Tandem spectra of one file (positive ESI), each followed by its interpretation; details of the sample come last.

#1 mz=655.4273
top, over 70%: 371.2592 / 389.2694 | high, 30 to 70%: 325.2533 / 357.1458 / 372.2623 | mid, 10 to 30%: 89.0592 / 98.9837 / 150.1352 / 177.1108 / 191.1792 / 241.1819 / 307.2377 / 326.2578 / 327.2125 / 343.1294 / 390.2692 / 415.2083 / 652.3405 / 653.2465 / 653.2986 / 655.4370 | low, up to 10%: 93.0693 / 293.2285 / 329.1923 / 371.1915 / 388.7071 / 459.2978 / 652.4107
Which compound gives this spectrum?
Fragments with one fitting formula: 93.0693 C7H9+, 89.0592 C4H9O2+. Possible markers: 89.0592 (polyethylene glycol unit). Elutes at 5.2 min.

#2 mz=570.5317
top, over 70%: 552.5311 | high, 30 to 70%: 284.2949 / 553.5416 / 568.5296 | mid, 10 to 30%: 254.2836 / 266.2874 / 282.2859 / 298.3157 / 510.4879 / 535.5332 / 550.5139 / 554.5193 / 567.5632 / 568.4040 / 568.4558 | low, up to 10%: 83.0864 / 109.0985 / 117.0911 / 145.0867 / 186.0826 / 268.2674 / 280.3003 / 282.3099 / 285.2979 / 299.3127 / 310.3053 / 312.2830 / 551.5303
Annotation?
Fragments with one fitting formula: 117.0911 C6H13O2+, 83.0864 C6H11+. Elutes at 9.6 min.

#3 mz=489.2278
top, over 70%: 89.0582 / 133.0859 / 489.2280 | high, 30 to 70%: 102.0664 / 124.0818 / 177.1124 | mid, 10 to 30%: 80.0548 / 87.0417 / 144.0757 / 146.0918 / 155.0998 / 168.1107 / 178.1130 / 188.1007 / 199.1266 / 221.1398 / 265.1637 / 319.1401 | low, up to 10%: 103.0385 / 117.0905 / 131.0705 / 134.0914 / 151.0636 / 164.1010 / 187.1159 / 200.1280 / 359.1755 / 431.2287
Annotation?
Fragments with one fitting formula: 146.0918 C5H12N3O2+, 144.0757 C5H10N3O2+, 131.0705 C6H11O3+, 103.0385 C4H7O3+. Elutes at 3.8 min.

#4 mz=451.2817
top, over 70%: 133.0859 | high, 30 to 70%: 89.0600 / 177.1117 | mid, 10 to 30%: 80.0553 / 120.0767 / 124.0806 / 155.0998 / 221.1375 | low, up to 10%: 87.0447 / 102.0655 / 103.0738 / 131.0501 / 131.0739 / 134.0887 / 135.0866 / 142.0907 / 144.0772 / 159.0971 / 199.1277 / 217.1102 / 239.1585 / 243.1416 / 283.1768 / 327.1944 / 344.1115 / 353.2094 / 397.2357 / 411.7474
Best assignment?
Fragments with one fitting formula: 102.0655 C3H8N3O+, 89.0600 C4H9O2+. Possible markers: 89.0600 (polyethylene glycol unit). Elutes at 3.4 min.

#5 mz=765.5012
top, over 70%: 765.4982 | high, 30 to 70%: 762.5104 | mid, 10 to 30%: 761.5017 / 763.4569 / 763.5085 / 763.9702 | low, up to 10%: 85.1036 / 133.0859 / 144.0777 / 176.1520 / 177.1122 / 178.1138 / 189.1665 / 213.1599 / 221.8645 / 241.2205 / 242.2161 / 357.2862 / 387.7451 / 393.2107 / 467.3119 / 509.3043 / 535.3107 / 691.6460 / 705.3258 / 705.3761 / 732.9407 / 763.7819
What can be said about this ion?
No annotation. Elutes at 6.5 min.

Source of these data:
Organism or sample type: Homo sapiens
Acquired on: maXis impact HD
Preparation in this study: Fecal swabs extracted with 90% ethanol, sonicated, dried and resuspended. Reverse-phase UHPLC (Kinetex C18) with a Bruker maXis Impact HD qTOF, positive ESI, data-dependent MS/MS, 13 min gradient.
Extract: 90% ethanol-water
Method: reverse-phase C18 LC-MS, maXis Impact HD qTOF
Material: stool (fecal swab)
Dataset: American Gut Phase 1 - Metabolomics
